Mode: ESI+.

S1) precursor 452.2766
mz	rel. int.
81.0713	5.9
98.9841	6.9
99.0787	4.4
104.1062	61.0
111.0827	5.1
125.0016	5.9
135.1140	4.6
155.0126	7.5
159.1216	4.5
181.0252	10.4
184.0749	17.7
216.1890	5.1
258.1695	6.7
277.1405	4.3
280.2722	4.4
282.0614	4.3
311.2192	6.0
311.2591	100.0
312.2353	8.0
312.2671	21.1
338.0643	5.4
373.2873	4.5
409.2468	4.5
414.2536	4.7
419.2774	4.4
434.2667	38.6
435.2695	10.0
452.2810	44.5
Composition C21H43NO7P+; not identified further. Elutes at 7.2 min.

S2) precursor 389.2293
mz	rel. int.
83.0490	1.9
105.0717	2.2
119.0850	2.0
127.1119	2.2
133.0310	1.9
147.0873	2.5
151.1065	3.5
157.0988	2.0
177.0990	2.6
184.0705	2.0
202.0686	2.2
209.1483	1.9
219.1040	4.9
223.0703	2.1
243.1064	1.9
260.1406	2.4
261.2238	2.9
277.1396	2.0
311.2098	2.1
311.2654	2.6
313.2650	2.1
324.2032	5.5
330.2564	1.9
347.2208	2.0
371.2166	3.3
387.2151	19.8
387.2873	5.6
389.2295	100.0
Tentative composition C21H34NaO5+. Elutes at 7.3 min.

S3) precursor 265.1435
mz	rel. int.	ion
135.0429	10.0
167.0677	7.6
184.0699	5.3
223.1333	100.0	C13H19O3+ loss of C2H2O
224.1353	14.0
Ion C15H21O4+, likely [M+H]+ of C15H20O4; structure open. A better scan would help confirm this. (p = 0.85). Elutes at 7.4 min.

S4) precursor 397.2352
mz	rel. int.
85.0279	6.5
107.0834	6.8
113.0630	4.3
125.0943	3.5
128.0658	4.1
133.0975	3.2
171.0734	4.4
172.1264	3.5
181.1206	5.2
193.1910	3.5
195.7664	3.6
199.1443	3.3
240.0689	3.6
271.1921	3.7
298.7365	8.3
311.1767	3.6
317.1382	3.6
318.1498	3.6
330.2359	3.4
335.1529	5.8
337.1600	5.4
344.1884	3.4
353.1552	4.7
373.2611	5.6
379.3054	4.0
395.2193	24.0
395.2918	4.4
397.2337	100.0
Tentative composition C23H34NaO4+. Elutes at 7.3 min.

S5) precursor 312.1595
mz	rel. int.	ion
105.0711	12.9
112.0747	57.5	C6H10NO+
119.0985	7.5
123.0820	8.0
128.0590	6.8
129.0686	7.0
135.0732	10.3
137.0590	8.4	C8H9O2+ loss of C11H13NO
138.0913	7.1	C8H12NO+ loss of C11H10O2
141.0696	59.6	C11H9+ loss of C8H13NO3
155.0731	10.3	C11H9N+•
161.0606	20.0	C10H9O2+ loss of C9H13NO
164.1074	31.0	C10H14NO+ loss of C9H8O2
169.0655	88.5	C12H9O+ loss of C7H13NO2
187.0771	10.1
197.0608	51.2
198.0592	15.3
199.0752	30.0	C13H11O2+ loss of C6H11NO
223.0635	7.5
225.0464	11.0
226.9839	7.0
227.0705	100.0	C14H11O3+ loss of C5H11N
228.0725	21.8
229.0928	15.5
244.1834	7.3
265.1216	9.1	C18H17O2+ loss of CH5NO
283.1559	7.1
312.1584	82.6	C19H22NO3+ precursor
[M+H]+ of C19H21NO3; best candidate, uncertain: Piperettine, O=C(C=CC=CC=Cc1ccc2c(c1)OCO2)N1CCCCC1. A better scan would help confirm this. (p = 0.65). Elutes at 7.2 min.
Possible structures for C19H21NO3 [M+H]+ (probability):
Piperettine, O=C(C=CC=CC=Cc1ccc2c(c1)OCO2)N1CCCCC1: 65%
not listed: 35%

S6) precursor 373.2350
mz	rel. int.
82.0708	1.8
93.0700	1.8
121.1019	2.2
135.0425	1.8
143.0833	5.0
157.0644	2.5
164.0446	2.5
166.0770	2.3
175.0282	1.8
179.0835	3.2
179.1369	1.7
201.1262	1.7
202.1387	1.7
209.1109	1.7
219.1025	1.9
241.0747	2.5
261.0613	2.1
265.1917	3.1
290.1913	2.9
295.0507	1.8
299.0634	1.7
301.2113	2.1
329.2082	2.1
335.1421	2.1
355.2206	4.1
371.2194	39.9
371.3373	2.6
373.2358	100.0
Ion C21H34NaO4+, likely [M+Na]+ of C21H34O4; structure open. Elutes at 7.3 min.

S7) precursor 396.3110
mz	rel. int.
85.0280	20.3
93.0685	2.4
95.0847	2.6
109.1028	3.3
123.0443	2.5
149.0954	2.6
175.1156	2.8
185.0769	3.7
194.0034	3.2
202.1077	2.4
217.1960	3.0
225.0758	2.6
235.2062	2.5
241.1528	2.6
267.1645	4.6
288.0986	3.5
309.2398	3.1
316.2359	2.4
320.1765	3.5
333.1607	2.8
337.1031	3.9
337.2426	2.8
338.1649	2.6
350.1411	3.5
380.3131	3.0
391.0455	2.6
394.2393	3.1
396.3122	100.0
Composition C23H42NO4+; not identified further. Elutes at 7.2 min.

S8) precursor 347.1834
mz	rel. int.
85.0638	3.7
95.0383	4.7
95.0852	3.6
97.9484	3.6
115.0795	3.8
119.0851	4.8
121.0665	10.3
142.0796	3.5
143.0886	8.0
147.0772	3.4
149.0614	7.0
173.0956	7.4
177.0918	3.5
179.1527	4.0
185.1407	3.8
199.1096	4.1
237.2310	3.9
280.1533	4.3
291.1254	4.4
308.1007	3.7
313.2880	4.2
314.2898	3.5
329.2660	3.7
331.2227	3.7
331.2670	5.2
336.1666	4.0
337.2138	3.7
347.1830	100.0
Tentative composition C18H28NaO5+. This ion alone may not settle the call. Elutes at 7.4 min.

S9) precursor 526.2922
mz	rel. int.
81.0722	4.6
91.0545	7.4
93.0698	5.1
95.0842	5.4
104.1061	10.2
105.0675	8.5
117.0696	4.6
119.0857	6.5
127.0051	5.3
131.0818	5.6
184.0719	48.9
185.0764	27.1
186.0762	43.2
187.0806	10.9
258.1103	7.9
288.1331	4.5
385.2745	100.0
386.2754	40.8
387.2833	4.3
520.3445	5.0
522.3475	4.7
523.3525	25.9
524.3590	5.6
Composition C27H45NO7P+; not identified further. A better scan would help confirm this. Elutes at 7.4 min.

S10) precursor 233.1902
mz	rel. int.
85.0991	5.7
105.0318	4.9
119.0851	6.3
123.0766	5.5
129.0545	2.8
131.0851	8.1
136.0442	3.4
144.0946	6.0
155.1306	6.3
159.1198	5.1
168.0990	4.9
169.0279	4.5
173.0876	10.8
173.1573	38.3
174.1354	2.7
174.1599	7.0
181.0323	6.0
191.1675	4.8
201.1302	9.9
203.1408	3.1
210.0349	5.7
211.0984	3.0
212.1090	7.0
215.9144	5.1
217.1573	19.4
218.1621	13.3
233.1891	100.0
Tentative composition C16H25O+. This spectrum alone may not be enough to confirm it. Elutes at 7.2 min.

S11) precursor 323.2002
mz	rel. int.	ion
105.0693	7.5	C8H9+
115.0511	4.8
116.0617	6.8
117.0692	20.8	C9H9+
118.0736	4.1
131.0853	69.0	C10H11+ loss of C12H16O2
132.0868	7.2
145.0997	4.4
163.0764	25.0
173.1326	100.0	C13H17+ loss of C9H10O2
174.1368	9.8
189.0925	6.9
277.1964	5.7
323.2014	35.0	C22H27O2+ precursor
Tentative composition C22H27O2+. A better scan would help confirm this. (p = 0.79). Elutes at 7.3 min.

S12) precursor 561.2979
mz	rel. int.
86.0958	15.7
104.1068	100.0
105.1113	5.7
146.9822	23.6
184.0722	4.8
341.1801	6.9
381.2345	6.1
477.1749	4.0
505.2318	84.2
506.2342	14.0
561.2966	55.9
Fragments with one fitting formula: 104.1068 C5H14NO+, 86.0958 C5H12N+. Often a marker: 104.1068 (choline); isomers are possible. No formula scored well. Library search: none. Elutes at 7.2 min.

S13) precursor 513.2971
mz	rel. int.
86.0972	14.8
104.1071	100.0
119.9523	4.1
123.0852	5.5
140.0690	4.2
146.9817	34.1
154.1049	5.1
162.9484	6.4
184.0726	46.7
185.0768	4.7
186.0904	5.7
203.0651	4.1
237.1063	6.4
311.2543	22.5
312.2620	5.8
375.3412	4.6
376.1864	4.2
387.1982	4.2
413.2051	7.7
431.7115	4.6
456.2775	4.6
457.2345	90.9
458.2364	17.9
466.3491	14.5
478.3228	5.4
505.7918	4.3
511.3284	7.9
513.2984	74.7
Mass differences fit C4H8 to 457.2345. Fragments with one fitting formula: 104.1071 C5H14NO+. Often a marker: 104.1071 (choline); isomers are possible. No formula scored well. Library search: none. Elutes at 7.3 min.

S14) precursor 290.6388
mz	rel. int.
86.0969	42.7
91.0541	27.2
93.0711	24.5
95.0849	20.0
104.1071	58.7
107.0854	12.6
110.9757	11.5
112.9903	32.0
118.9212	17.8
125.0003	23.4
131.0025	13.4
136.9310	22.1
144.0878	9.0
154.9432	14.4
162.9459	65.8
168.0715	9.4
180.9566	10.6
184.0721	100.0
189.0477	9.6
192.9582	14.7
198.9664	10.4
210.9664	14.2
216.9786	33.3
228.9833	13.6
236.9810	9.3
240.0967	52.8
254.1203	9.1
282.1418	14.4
Fragments with one fitting formula: 86.0969 C5H12N+. No formula scored well. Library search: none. Elutes at 7.2 min.

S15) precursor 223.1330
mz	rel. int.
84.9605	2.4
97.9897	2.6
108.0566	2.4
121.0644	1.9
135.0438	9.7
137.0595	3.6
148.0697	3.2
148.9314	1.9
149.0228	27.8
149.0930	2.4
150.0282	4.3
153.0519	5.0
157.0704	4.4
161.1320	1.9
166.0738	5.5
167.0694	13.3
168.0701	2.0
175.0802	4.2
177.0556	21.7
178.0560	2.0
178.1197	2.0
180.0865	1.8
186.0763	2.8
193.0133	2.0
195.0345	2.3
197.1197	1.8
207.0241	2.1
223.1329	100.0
Tentative composition C13H19O3+. Elutes at 7.4 min.

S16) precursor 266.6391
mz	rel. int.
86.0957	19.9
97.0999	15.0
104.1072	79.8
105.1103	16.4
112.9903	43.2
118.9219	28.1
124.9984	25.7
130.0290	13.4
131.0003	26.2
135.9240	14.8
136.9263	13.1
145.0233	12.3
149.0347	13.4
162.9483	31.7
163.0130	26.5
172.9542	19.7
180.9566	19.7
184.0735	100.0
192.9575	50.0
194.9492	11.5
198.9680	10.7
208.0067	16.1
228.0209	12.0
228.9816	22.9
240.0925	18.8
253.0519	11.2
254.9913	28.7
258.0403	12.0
No formula scored well. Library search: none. Elutes at 7.3 min.

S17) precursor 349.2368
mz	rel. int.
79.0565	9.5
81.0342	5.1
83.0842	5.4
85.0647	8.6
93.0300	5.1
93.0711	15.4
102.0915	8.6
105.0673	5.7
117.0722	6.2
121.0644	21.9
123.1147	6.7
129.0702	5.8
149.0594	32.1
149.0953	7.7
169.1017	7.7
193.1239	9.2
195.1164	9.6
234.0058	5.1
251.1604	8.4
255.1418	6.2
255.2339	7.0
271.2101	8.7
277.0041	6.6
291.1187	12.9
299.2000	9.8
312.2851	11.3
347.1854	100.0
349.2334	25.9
Tentative composition C21H33O4+. Elutes at 7.4 min.

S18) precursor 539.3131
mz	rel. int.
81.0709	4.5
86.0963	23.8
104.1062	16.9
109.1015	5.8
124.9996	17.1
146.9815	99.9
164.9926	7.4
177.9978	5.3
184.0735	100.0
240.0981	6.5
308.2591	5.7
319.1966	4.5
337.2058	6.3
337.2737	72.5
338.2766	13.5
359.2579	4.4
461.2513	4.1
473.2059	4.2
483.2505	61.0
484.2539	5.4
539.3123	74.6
Mass differences fit C4H8 to 483.2505. Fragments with one fitting formula: 109.1015 C8H13+, 86.0963 C5H12N+. No formula scored well. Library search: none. Elutes at 7.4 min.

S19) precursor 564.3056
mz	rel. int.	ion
81.0704	3.7	C6H9+
86.0943	5.7
104.1073	64.5	C5H14NO+
105.1144	3.9
146.9816	15.7	C2H5NaO4P+
184.0754	11.1	C12H10NO+
189.1656	2.7
192.9575	3.8
341.1842	3.6	C16H31NaO4P+
381.2442	4.4
477.1744	3.2
505.2320	61.3	C25H39NaO7P+ loss of C3H9N
506.2384	8.7	C25H40NaO7P+•
561.2976	10.3
561.7924	8.6
562.2927	8.1
564.3078	100.0	C28H48NNaO7P+ precursor
A weak lead: LPC 20:5, C28H48NO7P, [M+Na]+. (p = 0.66). Elutes at 7.2 min.

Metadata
Source: Homo sapiens
MS platform: maXis 4G
Preparation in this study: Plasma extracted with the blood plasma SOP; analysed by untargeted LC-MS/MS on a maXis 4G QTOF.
Clinical group: healthy
Material: blood plasma
Dataset: Nobel twin study blood plasma
Keywords: blood, serum, twins, NAFLD, Cirrhosis
